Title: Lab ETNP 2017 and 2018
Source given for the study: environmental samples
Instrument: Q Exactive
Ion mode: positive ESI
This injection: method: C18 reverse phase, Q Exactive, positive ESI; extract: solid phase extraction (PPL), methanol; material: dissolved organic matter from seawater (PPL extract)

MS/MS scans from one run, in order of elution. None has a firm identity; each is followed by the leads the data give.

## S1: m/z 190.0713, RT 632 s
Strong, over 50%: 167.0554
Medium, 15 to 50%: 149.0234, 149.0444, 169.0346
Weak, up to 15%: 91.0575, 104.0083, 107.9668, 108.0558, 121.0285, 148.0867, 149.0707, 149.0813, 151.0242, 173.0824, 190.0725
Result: Reads as siloxane background ion. (p = 0.95)

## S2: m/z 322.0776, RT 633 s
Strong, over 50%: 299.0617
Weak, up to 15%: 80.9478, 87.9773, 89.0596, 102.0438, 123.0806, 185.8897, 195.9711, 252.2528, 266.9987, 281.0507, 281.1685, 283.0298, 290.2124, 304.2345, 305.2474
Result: Reads as siloxane background ion. (p = 0.95)

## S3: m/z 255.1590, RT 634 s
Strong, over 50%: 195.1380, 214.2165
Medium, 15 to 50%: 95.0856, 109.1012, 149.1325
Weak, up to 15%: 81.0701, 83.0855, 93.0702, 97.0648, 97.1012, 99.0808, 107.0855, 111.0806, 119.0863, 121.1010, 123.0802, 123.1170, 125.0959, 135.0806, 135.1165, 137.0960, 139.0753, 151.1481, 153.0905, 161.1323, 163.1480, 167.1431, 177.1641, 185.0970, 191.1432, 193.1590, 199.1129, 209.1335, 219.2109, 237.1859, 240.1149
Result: C14H23O4+; most likely C14H22O4 as [M+H]+. No structure assigned. (p = 0.85).
Fragment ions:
195.1380 C12H19O2+ loss of C2H4O2
193.1590 C13H21O+ loss of CH2O3
191.1432 C13H19O+ loss of CH2O2 + H2O
177.1641 C13H21+ loss of CH2O4
167.1431 C11H19O+ loss of C3H4O3
163.1480 C12H19+ loss of C2H4O4
161.1323 C12H17+ loss of C2H6O4
151.1481 C11H19+ loss of C3H4O4
149.1325 C11H17+ loss of C3H6O4
139.0753 C8H11O2+ loss of C6H12O2
137.0960 C9H13O+ loss of C5H10O3
135.1165 C10H15+ loss of C4H8O4
135.0806 C9H11O+ loss of C5H12O3
125.0959 C8H13O+ loss of C6H10O3
123.1170 C9H15+ loss of C5H8O4
123.0802 C8H11O+ loss of C6H12O3
121.1010 C9H13+ loss of C5H10O4
111.0806 C7H11O+ loss of C7H12O3
109.1012 C8H13+ loss of C6H10O4
107.0855 C8H11+ loss of C6H12O4
97.1012 C7H13+ loss of C7H10O4
97.0648 C6H9O+ loss of C8H14O3
95.0856 C7H11+ loss of C7H12O4
93.0702 C7H9+ loss of C7H14O4
83.0855 C6H11+ loss of C8H12O4
81.0701 C6H9+ loss of C8H14O4

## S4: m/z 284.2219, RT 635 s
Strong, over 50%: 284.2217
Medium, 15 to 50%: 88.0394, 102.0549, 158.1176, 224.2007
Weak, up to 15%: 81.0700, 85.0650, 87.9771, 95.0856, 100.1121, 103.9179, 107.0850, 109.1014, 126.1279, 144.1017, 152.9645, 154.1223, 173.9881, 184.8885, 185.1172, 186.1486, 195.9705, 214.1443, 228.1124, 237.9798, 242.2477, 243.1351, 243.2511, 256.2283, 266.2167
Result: C16H30NO3+; most likely C16H29NO3 as [M+H]+. No structure assigned. (p = 0.73).
Fragment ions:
284.2217 C16H30NO3+ precursor
224.2007 C14H26NO+ loss of C2H4O2
214.1443 C11H20NO3+ loss of C5H10
186.1486 C10H20NO2+ loss of C6H10O
185.1172 C10H17O3+ loss of C6H13N
158.1176 C8H16NO2+ loss of C8H14O
154.1223 C9H16NO+ loss of C7H14O2
144.1017 C7H14NO2+ loss of C9H16O
126.1279 C8H16N+ loss of C8H14O3
109.1014 C8H13+ loss of C8H17NO3
102.0549 C4H8NO2+ loss of C12H22O
100.1121 C6H14N+ loss of C10H16O3
95.0856 C7H11+ loss of C9H19NO3
88.0394 C3H6NO2+ loss of C13H24O
81.0700 C6H9+

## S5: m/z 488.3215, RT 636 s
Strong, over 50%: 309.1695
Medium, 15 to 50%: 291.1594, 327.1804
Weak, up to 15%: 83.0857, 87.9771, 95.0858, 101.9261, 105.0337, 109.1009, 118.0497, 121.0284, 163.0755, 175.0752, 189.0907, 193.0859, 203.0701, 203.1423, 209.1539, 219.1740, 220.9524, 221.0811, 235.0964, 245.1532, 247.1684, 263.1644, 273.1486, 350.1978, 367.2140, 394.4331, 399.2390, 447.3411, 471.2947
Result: Tentative composition C25H46NO8+. Another ion of the same compound would help confirm this. Some main peaks are unassigned, so the spectrum may be mixed.

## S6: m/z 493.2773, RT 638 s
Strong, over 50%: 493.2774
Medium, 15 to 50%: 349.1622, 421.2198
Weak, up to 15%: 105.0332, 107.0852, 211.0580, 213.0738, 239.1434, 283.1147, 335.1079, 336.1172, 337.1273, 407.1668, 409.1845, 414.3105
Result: Tentative composition C25H42NaO8+. (p = 0.78).
Fragment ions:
493.2774 C25H42NaO8+ precursor
421.2198 C21H34NaO7+ loss of C4H8O
407.1668 C19H28NaO8+ loss of C6H14
349.1622 C17H26NaO6+ loss of C8H16O2
283.1147 C12H20NaO6+
239.1434 C17H19O+
211.0580 C8H12NaO5+

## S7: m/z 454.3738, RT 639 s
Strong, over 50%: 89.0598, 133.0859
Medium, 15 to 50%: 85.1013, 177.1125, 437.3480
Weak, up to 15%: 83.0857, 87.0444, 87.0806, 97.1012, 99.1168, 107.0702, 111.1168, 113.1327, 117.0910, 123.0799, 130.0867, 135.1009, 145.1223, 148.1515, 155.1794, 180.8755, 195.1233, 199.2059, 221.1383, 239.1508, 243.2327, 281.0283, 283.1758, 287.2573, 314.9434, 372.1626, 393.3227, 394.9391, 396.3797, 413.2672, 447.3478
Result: [M+NH4]+ of C23H48O7; a weak lead is CCCCCCCCCCCOCCOCCOCCOCCOCCOCCO or something close to it. (p = 0.66).
Fragment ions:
437.3480 C23H49O7+ loss of NH3
283.1758 C12H27O7+ loss of C11H25N
243.2327 C15H31O2+
177.1125 C8H17O4+
145.1223 C8H17O2+
133.0859 C6H13O3+
89.0598 C4H9O2+
87.0806 C5H11O+
85.1013 C6H13+
Chance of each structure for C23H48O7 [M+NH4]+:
CCCCCCCCCCCOCCOCCOCCOCCOCCOCCO (66%)
none of these (34%)

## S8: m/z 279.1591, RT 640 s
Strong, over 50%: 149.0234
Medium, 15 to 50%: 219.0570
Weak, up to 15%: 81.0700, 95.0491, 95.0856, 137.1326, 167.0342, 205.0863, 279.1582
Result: Likely Dibutyl phthalate, CCCCOC(=O)c1ccccc1C(=O)OCCCC or a close isomer (C16H22O4, [M+H]+). (p = 0.80).
Fragment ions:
279.1582 C16H23O4+ precursor
149.0234 C8H5O3+ loss of C8H18O
Chance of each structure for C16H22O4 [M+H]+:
Dibutyl phthalate, CCCCOC(=O)c1ccccc1C(=O)OCCCC (80%)
Diisobutyl phthalate, CC(C)COC(=O)c1ccccc1C(=O)OCC(C)C (6%)
none of these (14%)

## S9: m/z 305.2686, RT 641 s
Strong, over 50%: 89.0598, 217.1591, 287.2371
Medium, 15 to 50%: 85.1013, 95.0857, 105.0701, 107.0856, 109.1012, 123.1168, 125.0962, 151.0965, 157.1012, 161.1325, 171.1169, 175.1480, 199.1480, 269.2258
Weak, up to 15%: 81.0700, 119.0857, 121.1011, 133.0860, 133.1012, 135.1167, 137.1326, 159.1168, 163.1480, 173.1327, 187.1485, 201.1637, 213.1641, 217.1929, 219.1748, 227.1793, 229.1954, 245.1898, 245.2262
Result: [M+H]+ of C17H36O4; a weak lead is 2-[2-(2-undecoxyethoxy)ethoxy]ethanol, CCCCCCCCCCCOCCOCCOCCO or something close to it. (p = 0.57).
Fragment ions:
163.1480 C12H19+ loss of C5H18O4
161.1325 C12H17+ loss of C5H20O4
151.0965 C6H15O4+ loss of C11H22
137.1326 C10H17+ loss of C7H20O4
135.1167 C10H15+ loss of C7H22O4
133.1012 C10H13+ loss of C7H24O4
125.0962 C8H13O+ loss of C9H24O3
123.1168 C9H15+ loss of C8H22O4
121.1011 C9H13+ loss of C8H24O4
119.0857 C9H11+ loss of C8H26O4
109.1012 C8H13+ loss of C9H24O4
107.0856 C8H11+ loss of C9H26O4
105.0701 C8H9+
95.0857 C7H11+
85.1013 C6H13+
81.0700 C6H9+
Chance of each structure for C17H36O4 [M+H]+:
2-[2-(2-undecoxyethoxy)ethoxy]ethanol, CCCCCCCCCCCOCCOCCOCCO (57%)
2-[2-[2-(8-methyldecoxy)ethoxy]ethoxy]ethanol, CCC(C)CCCCCCCOCCOCCOCCO (4%)
none of these (39%)

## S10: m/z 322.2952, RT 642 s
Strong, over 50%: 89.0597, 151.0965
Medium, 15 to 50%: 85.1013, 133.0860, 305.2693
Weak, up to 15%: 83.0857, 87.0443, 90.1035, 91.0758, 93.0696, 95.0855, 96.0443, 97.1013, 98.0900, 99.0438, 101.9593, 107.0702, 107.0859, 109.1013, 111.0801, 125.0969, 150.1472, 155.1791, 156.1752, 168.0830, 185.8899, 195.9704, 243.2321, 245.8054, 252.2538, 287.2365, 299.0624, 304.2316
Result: [M+NH4]+ of C17H36O4; a weak lead is 2-[2-(2-undecoxyethoxy)ethoxy]ethanol, CCCCCCCCCCCOCCOCCOCCO or something close to it. (p = 0.68).
Fragment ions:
305.2693 C17H37O4+ loss of NH3
156.1752 C10H22N+ loss of C7H18O4
151.0965 C6H15O4+ loss of C11H25N
107.0702 C4H11O3+
85.1013 C6H13+
Chance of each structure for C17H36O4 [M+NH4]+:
2-[2-(2-undecoxyethoxy)ethoxy]ethanol, CCCCCCCCCCCOCCOCCOCCO (68%)
2-[2-[2-(9-methyldecoxy)ethoxy]ethoxy]ethanol, CC(C)CCCCCCCCOCCOCCOCCO (7%)
none of these (25%)

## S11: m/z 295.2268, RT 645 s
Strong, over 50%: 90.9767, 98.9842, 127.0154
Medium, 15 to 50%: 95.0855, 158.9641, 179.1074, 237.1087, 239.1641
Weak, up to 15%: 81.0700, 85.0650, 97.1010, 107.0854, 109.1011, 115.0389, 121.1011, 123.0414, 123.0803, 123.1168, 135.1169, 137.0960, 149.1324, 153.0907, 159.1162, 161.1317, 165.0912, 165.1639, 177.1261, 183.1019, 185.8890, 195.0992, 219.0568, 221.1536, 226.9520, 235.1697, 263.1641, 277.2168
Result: Tentative composition C18H31O3+. Some main peaks are unassigned, so the spectrum may be mixed.

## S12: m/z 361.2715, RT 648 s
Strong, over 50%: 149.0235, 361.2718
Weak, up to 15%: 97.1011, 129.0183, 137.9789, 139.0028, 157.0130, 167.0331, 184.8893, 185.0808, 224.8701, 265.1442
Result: Composition C21H38NaO3+; not identified further. Another ion of the same compound would help confirm this.

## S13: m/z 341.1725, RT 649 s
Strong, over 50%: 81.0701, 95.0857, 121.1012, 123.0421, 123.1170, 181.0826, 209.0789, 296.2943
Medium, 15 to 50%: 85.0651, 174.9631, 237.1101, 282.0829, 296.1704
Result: Tentative composition C19H26NaO4+. (p = 0.66).
Fragment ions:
237.1101 C11H18NaO4+ loss of C8H8
209.0789 C9H14NaO4+ loss of C10H12
123.1170 C9H15+
123.0421 C5H8NaO2+
121.1012 C9H13+
95.0857 C7H11+
85.0651 C5H9O+
81.0701 C6H9+

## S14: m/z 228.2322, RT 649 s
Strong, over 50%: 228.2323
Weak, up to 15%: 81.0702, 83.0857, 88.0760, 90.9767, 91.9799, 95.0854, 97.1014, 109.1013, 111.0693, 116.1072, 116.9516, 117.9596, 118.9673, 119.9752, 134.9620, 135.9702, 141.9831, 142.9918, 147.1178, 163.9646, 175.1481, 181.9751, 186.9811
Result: Reads as inorganic or metal-containing ion. (p = 0.80)

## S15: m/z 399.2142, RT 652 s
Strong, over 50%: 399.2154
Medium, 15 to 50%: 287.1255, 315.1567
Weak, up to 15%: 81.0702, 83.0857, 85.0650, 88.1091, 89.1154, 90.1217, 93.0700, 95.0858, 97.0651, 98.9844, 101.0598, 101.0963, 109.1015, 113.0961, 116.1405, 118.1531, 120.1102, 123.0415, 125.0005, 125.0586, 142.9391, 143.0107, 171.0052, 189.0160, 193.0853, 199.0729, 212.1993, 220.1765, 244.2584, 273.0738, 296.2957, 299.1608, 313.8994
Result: Tentative composition C22H32NaO5+. This scan alone may not settle the call. (p = 0.70).
Fragment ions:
399.2154 C22H32NaO5+ precursor
315.1567 C17H24NaO4+ loss of C5H8O
287.1255 C15H20NaO4+ loss of C7H12O
273.0738 C13H14NaO5+ loss of C9H18
199.0729 C11H12NaO2+
189.0160 C8H6NaO4+
143.0107 C7H4NaO2+
113.0961 C7H13O+
101.0963 C6H13O+
83.0857 C6H11+

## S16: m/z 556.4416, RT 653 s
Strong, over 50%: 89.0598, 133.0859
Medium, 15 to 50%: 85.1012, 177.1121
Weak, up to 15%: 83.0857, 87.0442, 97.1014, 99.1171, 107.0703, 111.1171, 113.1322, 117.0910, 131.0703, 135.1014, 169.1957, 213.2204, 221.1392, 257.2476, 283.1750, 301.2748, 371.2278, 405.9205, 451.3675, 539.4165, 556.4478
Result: [M+NH4]+ of C28H58O9; a weak lead is Octaethylene glycol monododecyl ether, CCCCCCCCCCCCOCCOCCOCCOCCOCCOCCOCCOCCO or something close to it. (p = 0.58).
Fragment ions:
556.4478 C28H62NO9+ precursor
539.4165 C28H59O9+ loss of NH3
371.2278 C16H35O9+ loss of C12H27N
257.2476 C16H33O2+
177.1121 C8H17O4+
133.0859 C6H13O3+
117.0910 C6H13O2+
107.0703 C4H11O3+
99.1171 C7H15+
97.1014 C7H13+
89.0598 C4H9O2+
87.0442 C4H7O2+
85.1012 C6H13+
Chance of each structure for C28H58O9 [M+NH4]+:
Octaethylene glycol monododecyl ether, CCCCCCCCCCCCOCCOCCOCCOCCOCCOCCOCCOCCO (58%)
none of these (42%)
